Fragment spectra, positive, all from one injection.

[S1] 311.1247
VERY STRONG (>50%): 124.0758 [C7H10NO+], 136.0759 [C8H10NO+ tyrosine immonium] | STRONG (15-50%): 84.0444 [C4H6NO+], 86.0965 [C5H12N+], 119.0493 [C8H7O+], 123.0442 [C7H7O2+], 147.0443 [C9H7O2+], 165.0549 [C9H9O3+ from *C(Cc1ccc(O)cc1)C(=O)O], 182.0815 [C9H12NO3+ from *NC(Cc1ccc(O)cc1)C(=O)O] | MEDIUM (4-15%): 70.0651 [C4H8N+], 96.0808 [C6H10N+], 110.0714, 130.0500 [C5H8NO3+ from *C(=O)CCC(N)C(=O)O], 160.1447
Annotation: Likely Glutamyltyrosine, NC(CCC(=O)NC(Cc1ccc(O)cc1)C(=O)O)C(=O)O (C14H18N2O6, [M+H]+). (p = 0.83). Elutes at 1.8 min.
Structure candidates for C14H18N2O6 [M+H]+, most likely first: Glutamyltyrosine, NC(CCC(=O)NC(Cc1ccc(O)cc1)C(=O)O)C(=O)O: 83%; other: 17%

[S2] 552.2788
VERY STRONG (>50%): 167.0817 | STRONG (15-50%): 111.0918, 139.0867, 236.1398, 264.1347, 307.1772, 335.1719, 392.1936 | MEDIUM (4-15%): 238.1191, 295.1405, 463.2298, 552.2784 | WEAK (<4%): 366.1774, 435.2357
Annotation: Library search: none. No confident formula. Small ions: 167.0817 C8H11N2O2+, 139.0867 C7H11N2O+, 111.0918 C6H11N2+. Elutes at 1.8 min.

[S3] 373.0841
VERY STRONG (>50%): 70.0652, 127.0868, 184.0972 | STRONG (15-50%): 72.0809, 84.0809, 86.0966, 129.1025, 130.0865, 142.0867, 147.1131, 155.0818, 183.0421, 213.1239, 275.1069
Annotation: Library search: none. No confident formula. Neutral losses: H3PO4 to 275.1069. Small ions: 155.0818 C7H11N2O2+, 147.1131 C6H15N2O2+, 142.0867 C7H12NO2+, 130.0865 C6H12NO2+, 129.1025 C6H13N2O+, 127.0868 C6H11N2O+, 86.0966 C5H12N+, 84.0809 C5H10N+, 72.0809 C4H10N+, 70.0652 C4H8N+. Possible markers: 86.0966 (leucine or isoleucine immonium), 84.0809 (lysine or pipecolate immonium), 70.0652 (proline immonium). Elutes at 1.6 min.

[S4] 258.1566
VERY STRONG (>50%): 70.0650 [C4H8N+] | STRONG (15-50%): 56.0494 [C3H6N+], 84.0807 [C5H10N+], 86.0963 [C5H12N+], 100.0756 [C5H10NO+], 158.0927 [C6H12N3O2+], 175.1193 [C6H15N4O2+ (loss of C4H5NO)] | MEDIUM (4-15%): 60.0555, 72.0807 [C4H10N+], 101.0709 [C4H9N2O+], 112.0869 [C5H10N3+], 116.0706 [C5H10NO2+], 131.0687, 141.1025 [C7H13N2O+]
Annotation: Ion C10H20N5O3+, likely [M+H]+ of C10H19N5O3; structure open. (p = 0.82). Elutes at 1.6 min.

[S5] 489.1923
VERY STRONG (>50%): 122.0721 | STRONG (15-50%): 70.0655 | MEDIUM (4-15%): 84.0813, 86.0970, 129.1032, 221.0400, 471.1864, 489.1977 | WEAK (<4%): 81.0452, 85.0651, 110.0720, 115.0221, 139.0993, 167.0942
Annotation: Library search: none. No confident formula. Small ions: 86.0970 C5H12N+, 84.0813 C5H10N+, 70.0655 C4H8N+. Possible markers: 70.0655 (proline immonium). Elutes at 1.7 min.

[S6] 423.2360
VERY STRONG (>50%): 70.0651 [C4H8N+] | STRONG (15-50%): 84.0807 [C5H10N+], 86.0963 [C5H12N+], 110.0713 [C5H8N3+], 127.0867 [C6H11N2O+], 155.0818 [C7H11N2O2+], 259.1564 [C14H19N4O+], 423.2376 [C19H31N6O5+ (precursor)] | MEDIUM (4-15%): 112.0871 [C5H10N3+], 120.0809 [C8H10N+], 136.0758 [C8H10NO+], 156.0768 [C6H10N3O2+], 157.1087 [C6H13N4O+], 322.1903
Annotation: Tentatively Arg-Phe-Thr, CC(O)C(NC(=O)C(Cc1ccccc1)NC(=O)C(N)CCCN=C(N)N)C(=O)O or a related isomer (C19H30N6O5, [M+H]+). (p = 0.52). Elutes at 1.6 min.
Structure candidates for C19H30N6O5 [M+H]+, most likely first: Arg-Phe-Thr, CC(O)C(NC(=O)C(Cc1ccccc1)NC(=O)C(N)CCCN=C(N)N)C(=O)O: 41%; other: 59%

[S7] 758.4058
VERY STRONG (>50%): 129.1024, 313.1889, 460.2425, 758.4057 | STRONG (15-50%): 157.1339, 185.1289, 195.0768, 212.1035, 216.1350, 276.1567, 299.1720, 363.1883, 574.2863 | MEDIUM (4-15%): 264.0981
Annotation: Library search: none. No confident formula. Small ions: 157.1339 C8H17N2O+, 129.1024 C6H13N2O+. Elutes at 1.7 min.

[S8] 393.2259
VERY STRONG (>50%): 70.0648 [C4H8N+] | STRONG (15-50%): 112.0867 [C5H10N3+], 120.0805 [C8H10N+], 157.1081 [C6H13N4O+], 259.1557 [C14H19N4O+], 393.2258 [C18H29N6O4+ (precursor)] | MEDIUM (4-15%): 71.0489 [C4H7O+], 72.0805 [C4H10N+], 84.0805 [C5H10N+], 122.0710 [C6H8N3+], 140.0816 [C6H10N3O+], 217.1337 [C13H17N2O+], 305.1613 [C15H21N4O3+ (loss of C3H8N2O)], 322.1882 [C15H24N5O3+ (loss of C3H5NO)]
Annotation: Likely CC(NC(=O)C(Cc1ccccc1)NC(=O)C(N)CCCN=C(N)N)C(=O)O or a close isomer (C18H28N6O4, [M+H]+). (p = 0.71). Elutes at 1.8 min.
Structure candidates for C18H28N6O4 [M+H]+, most likely first: CC(NC(=O)C(Cc1ccccc1)NC(=O)C(N)CCCN=C(N)N)C(=O)O: 71%; other: 29%

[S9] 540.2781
VERY STRONG (>50%): 155.0815 [C7H11N2O2+], 226.1192 [C10H16N3O3+], 323.1726, 386.2056, 540.2802 [C23H38N7O8+ (precursor)] | STRONG (15-50%): 127.0865 [C6H11N2O+], 141.1022 [C7H13N2O+], 169.0973 [C8H13N2O2+], 252.1350 [C12H18N3O3+], 295.1777, 297.1571, 354.1789, 380.1952, 451.2324
Annotation: Ion C23H38N7O8+, likely [M+H]+ of C23H37N7O8; structure open. A better scan would help confirm this. (p = 0.88). Elutes at 1.8 min.

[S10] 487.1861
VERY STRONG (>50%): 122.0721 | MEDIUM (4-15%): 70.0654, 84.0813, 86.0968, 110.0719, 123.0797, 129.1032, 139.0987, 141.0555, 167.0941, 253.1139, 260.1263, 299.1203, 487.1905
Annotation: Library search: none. No confident formula. Small ions: 86.0968 C5H12N+, 70.0654 C4H8N+. Elutes at 1.6 min.

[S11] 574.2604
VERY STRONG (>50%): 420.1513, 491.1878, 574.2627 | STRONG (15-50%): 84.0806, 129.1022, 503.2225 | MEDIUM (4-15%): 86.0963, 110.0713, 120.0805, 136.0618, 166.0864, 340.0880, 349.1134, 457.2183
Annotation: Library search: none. Tentative formulas, best first: C25H40N3O12+, score 0.12. Small ions: 136.0618 C5H6N5+, 129.1022 C6H13N2O+, 120.0805 C8H10N+, 110.0713 C5H8N3+, 86.0963 C5H12N+, 84.0806 C5H10N+. Possible markers: 84.0806 (lysine or pipecolate immonium). Elutes at 1.8 min.

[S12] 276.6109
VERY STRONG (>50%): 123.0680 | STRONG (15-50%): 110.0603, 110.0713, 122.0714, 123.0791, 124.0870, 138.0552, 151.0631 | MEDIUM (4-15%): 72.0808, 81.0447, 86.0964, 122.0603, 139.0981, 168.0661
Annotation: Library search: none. No confident formula. Elutes at 1.6 min.

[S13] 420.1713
VERY STRONG (>50%): 170.0271 [C7H8NO2S+] | STRONG (15-50%): 86.0964 [C5H12N+], 122.0713 [C6H8N3+], 138.0550 [C7H8NO2+] | MEDIUM (4-15%): 70.0651 [C4H8N+], 72.0808 [C4H10N+], 84.0808 [C5H10N+], 129.1023 [C6H13N2O+], 139.0979 [C6H11N4+], 157.1335 [C8H17N2O+], 254.0848 [C12H16NO3S+], 283.1227 [C12H19N4O2S+] | WEAK (<4%): 144.0479, 265.1115
Annotation: Ion formula probably C19H26N5O4S+. (p = 0.67). Elutes at 1.8 min.
Structure candidates for C19H25N5O4S [M+H]+, most likely first: CC(=C(CCO)SCCNC(=O)c1ccco1)N(C=O)Cc1cnc(C)nc1N (in silico): 13%; other: 87%

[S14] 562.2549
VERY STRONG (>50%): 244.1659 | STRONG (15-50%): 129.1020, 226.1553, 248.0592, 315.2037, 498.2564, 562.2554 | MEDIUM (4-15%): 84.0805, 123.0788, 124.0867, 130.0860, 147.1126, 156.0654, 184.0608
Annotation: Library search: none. No confident formula. Small ions: 147.1126 C6H15N2O2+, 124.0867 C6H10N3+, 84.0805 C5H10N+. Elutes at 1.6 min.

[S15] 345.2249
VERY STRONG (>50%): 70.0650 [C4H8N+], 72.0807 [C4H10N+] | STRONG (15-50%): 74.0599 [C3H8NO+], 84.0443 [C4H6NO+], 84.0807 [C5H10N+], 86.0963 [C5H12N+], 114.1026 [C5H12N3+], 129.1023 [C6H13N2O+], 151.0503 [C7H7N2O2+], 281.1735 | MEDIUM (4-15%): 60.0556, 110.0713 [C5H8N3+], 175.1193 [C6H15N4O2+], 211.1561 [C10H19N4O+]
Annotation: Ion C14H29N6O4+, likely [M+H]+ of C14H28N6O4; structure open. A better scan would help confirm this. (p = 0.83). Elutes at 1.7 min.

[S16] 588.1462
VERY STRONG (>50%): 136.0620 [C5H6N5+] | STRONG (15-50%): 97.0284 [C5H5O2+] | MEDIUM (4-15%): 129.1023 [C6H13N2O+], 227.0672, 230.1141, 274.1411 | WEAK (<4%): 84.0807, 122.0712, 281.1134
Annotation: Tentatively CC1(OP(=O)(O)OCC2OC(n3cnc4c(N)ncnc43)C(O)C2O)C(CO)OC(n2ccc(=O)[nH]c2=O)C1O or a related isomer (C20H26N7O12P, [M+H]+). (p = 0.51). Elutes at 1.8 min.

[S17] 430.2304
VERY STRONG (>50%): 70.0650 [C4H8N+], 86.0963 [C5H12N+], 122.0712 [C6H8N3+] | STRONG (15-50%): 72.0806 [C4H10N+], 84.0807 [C5H10N+], 110.0713 [C5H8N3+], 129.1023 [C6H13N2O+], 143.1180 [C7H15N2O+], 147.1129 [C6H15N2O2+], 189.0873 [C7H13N2O4+], 203.1032 [C8H15N2O4+] | MEDIUM (4-15%): 86.0599 [C4H8NO+], 115.0866 [C5H11N2O+], 260.1976 [C12H26N3O3+]
Annotation: Ion formula probably C18H32N5O7+. (p = 0.59). Elutes at 1.7 min.

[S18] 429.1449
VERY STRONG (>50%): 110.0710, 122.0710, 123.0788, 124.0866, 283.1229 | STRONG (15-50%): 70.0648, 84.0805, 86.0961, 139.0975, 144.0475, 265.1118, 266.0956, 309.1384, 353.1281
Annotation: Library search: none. Tentative formulas, best first: C17H25N4O7S+, score 0.15. Small ions: 139.0975 C6H11N4+, 124.0866 C6H10N3+, 122.0710 C6H8N3+, 110.0710 C5H8N3+, 86.0961 C5H12N+, 84.0805 C5H10N+, 70.0648 C4H8N+. Possible markers: 110.0710 (histidine immonium), 86.0961 (leucine or isoleucine immonium), 84.0805 (lysine or pipecolate immonium). Elutes at 1.7 min.

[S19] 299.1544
VERY STRONG (>50%): 151.0504 [C7H7N2O2+], 253.1670 [C12H21N4O2+ (loss of CH2S)] | STRONG (15-50%): 70.0650 [C4H8N+], 84.0807 [C5H10N+], 86.0963 [C5H12N+], 110.0713 [C5H8N3+] | MEDIUM (4-15%): 72.0806 [C4H10N+], 84.0443 [C4H6NO+], 95.0602 [C5H7N2+], 103.1229 [C5H15N2+], 122.0714 [C6H8N3+], 123.0553 [C6H7N2O+], 129.1025 [C6H13N2O+] | WEAK (<4%): 69.0696
Annotation: Ion formula probably C13H23N4O2S+. Another ion of the same compound would help confirm this. (p = 0.88). Elutes at 1.6 min.

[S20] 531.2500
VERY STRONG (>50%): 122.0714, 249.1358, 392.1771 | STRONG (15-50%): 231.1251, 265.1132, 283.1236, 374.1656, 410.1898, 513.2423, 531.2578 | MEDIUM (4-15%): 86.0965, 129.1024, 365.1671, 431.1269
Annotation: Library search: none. No confident formula. Small ions: 129.1024 C6H13N2O+, 122.0714 C6H8N3+, 86.0965 C5H12N+. Elutes at 1.6 min.

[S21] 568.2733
VERY STRONG (>50%): 183.0766 [C8H11N2O3+], 408.1882 [C18H26N5O6+] | STRONG (15-50%): 127.0866 [C6H11N2O+], 177.0332, 231.0438, 252.1345 [C12H18N3O3+], 280.1300, 323.1718 [C15H23N4O4+], 324.1170, 351.1664, 479.2242 [C21H31N6O7+ (loss of C3H7NO2)] | MEDIUM (4-15%): 155.0814 [C7H11N2O2+], 267.0775 [C15H11N2O3+], 421.0858
Annotation: Ion C24H38N7O9+, likely [M+H]+ of C24H37N7O9; structure open. (p = 0.70). Elutes at 1.7 min.

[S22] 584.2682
VERY STRONG (>50%): 259.0215 | STRONG (15-50%): 179.0483, 244.1656 [C11H22N3O3+], 247.0218, 308.0916 [C18H14NO4+], 456.2097 [C19H30N5O8+] | MEDIUM (4-15%): 76.0213, 130.0651 [C9H8N+], 162.0219, 178.0419, 180.0389, 226.1187 [C10H16N3O3+], 257.0245, 359.1562 [C14H23N4O7+]
Annotation: Ion C24H38N7O10+, likely [M+H]+ of C24H37N7O10; structure open. A better scan would help confirm this. (p = 0.73). Elutes at 1.7 min.
Structure candidates for C24H37N7O10 [M+H]+, most likely first: CC(NC(=O)C1CCCN1C(=O)C(CC(=O)O)NC(=O)CNC(=O)C(C)NC(=O)C1CCCN1C(=O)CN)C(=O)O: 15%; other: 85%

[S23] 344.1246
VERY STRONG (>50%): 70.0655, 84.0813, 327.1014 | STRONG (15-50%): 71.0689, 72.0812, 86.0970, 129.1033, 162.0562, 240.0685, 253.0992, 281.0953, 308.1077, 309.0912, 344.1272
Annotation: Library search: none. No confident formula. Small ions: 86.0970 C5H12N+, 84.0813 C5H10N+, 72.0812 C4H10N+, 70.0655 C4H8N+. Possible markers: 86.0970 (leucine or isoleucine immonium), 84.0813 (lysine or pipecolate immonium), 70.0655 (proline immonium). Elutes at 1.6 min.

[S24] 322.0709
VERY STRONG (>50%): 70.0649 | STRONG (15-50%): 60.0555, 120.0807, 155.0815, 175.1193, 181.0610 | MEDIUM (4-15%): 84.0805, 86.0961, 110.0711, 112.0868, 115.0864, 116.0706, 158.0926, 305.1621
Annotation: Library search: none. No confident formula. Small ions: 158.0926 C6H12N3O2+, 155.0815 C7H11N2O2+, 120.0807 C8H10N+, 116.0706 C5H10NO2+, 112.0868 C5H10N3+, 110.0711 C5H8N3+, 86.0961 C5H12N+, 84.0805 C5H10N+, 70.0649 C4H8N+. Possible markers: 120.0807 (phenylalanine immonium), 70.0649 (proline immonium). Elutes at 1.6 min.

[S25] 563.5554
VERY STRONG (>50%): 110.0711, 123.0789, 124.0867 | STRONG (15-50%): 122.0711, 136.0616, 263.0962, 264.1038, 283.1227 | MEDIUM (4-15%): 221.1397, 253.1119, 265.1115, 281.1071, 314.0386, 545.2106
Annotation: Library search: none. No confident formula. Small ions: 124.0867 C6H10N3+, 122.0711 C6H8N3+, 110.0711 C5H8N3+. Possible markers: 110.0711 (histidine immonium). Elutes at 1.8 min.

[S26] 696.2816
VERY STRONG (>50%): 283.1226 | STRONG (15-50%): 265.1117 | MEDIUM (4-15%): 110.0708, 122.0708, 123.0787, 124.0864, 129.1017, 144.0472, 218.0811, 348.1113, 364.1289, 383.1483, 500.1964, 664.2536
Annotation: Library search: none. No confident formula. Small ions: 124.0864 C6H10N3+, 122.0708 C6H8N3+, 110.0708 C5H8N3+. Elutes at 1.6 min.

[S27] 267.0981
VERY STRONG (>50%): 120.0444 [C7H6NO+], 203.0792 | STRONG (15-50%): 81.0447 [C4H5N2+], 122.0713, 123.0791, 124.0869, 176.0558 [C6H10NO5+ (loss of C6H5N)] | MEDIUM (4-15%): 70.0651 [C4H8N+], 84.0807 [C5H10N+], 86.0964, 110.0712, 120.0809 [C8H10N+], 151.0978, 191.0928
Annotation: Ion formula probably C12H15N2O5+. (p = 0.54). Elutes at 1.7 min.

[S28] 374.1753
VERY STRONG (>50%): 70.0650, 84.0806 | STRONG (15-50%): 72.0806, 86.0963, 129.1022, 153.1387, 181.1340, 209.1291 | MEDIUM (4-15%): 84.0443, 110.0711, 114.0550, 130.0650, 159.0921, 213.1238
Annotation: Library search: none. Tentative formulas, best first: C16H28N3O5S+, score 0.51. Top candidate: [M+H]+ of C16H27N3O5S. If C16H28N3O5S+: assigned ions: 213.1238 C10H17N2O3+, 209.1291 C11H17N2O2+, 181.1340 C10H17N2O+, 159.0921 C10H11N2+, 153.1387 C9H17N2+, 130.0650 C9H8N+, 129.1022 C6H13N2O+, 114.0550 C5H8NO2+, 110.0711 C5H8N3+, 86.0963 C5H12N+, 84.0806 C5H10N+, 84.0443 C4H6NO+, 72.0806 C4H10N+, 70.0650 C4H8N+. Elutes at 1.8 min.

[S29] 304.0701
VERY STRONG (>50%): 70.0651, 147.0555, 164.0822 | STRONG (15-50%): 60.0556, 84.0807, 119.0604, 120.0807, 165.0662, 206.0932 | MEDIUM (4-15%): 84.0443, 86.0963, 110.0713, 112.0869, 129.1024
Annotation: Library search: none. Tentative formulas, best first: C10H15N3O6P+, score 0.25. Neutral losses: H3PO4 to 206.0932. Small ions: 129.1024 C6H13N2O+, 120.0807 C8H10N+, 119.0604 C7H7N2+, 112.0869 C5H10N3+, 110.0713 C5H8N3+, 86.0963 C5H12N+, 84.0807 C5H10N+, 84.0443 C4H6NO+, 70.0651 C4H8N+. Possible markers: 120.0807 (phenylalanine immonium), 84.0807 (lysine or pipecolate immonium), 70.0651 (proline immonium). Elutes at 1.6 min.

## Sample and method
Organism or sample type: Escherichia coli
Instrument: Orbitrap ID-X
Method: Orbitrap ID-X LC-MS/MS
Extract: XAD resin
Title: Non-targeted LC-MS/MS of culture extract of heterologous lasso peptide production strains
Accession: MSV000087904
